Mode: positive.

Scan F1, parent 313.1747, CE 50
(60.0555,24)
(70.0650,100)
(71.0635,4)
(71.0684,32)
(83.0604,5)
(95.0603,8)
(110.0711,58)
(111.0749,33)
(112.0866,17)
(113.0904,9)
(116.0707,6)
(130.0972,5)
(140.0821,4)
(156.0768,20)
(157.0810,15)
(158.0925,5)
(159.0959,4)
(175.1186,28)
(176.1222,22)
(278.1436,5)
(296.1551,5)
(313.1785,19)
Fragments with one fitting formula: 130.0972 C5H12N3O+, 116.0707 C5H10NO2+, 112.0866 C5H10N3+, 110.0711 C5H8N3+, 95.0603 C5H7N2+, 83.0604 C4H7N2+, 70.0650 C4H8N+. Possible markers: 110.0711 (histidine immonium), 70.0650 (proline immonium). The spectrum may be mixed. Eluted at 1020 s.

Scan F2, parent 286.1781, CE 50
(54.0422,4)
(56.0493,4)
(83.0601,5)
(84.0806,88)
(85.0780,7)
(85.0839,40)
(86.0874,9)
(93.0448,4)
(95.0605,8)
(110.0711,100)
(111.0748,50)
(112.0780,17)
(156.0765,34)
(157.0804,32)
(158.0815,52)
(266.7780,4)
Ion C12H22N5O3+, likely [M+H]+ of C12H21N5O3; structure open. Likely class: Carboxylic acids and derivatives. The selected precursor is its M+2 isotope peak. Eluted at 1020 s.

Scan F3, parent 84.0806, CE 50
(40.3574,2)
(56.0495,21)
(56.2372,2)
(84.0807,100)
Ion C5H10N+, likely [M+H]+ of C5H9N; structure open. A better scan would help confirm this. Eluted at 1020 s.
Candidates for C5H9N [M+H]+, with the chance of each: 2-Methylbutyronitrile, CCC(C)C#N: 17% | 1-methyl-1-azaspiro[2.2]pentane, CN1CC12CC2: 3% | something else: 80%
Peak assignments: 56.0495 C3H6N+ loss of C2H4 | 84.0807 precursor

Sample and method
Species: Escherichia coli
Instrument: Thermo Orbitrap Exploris 240
Strain: clinical isolate
Treatment: untreated growth control
Time: 2 h
Material: culture supernatant
Sample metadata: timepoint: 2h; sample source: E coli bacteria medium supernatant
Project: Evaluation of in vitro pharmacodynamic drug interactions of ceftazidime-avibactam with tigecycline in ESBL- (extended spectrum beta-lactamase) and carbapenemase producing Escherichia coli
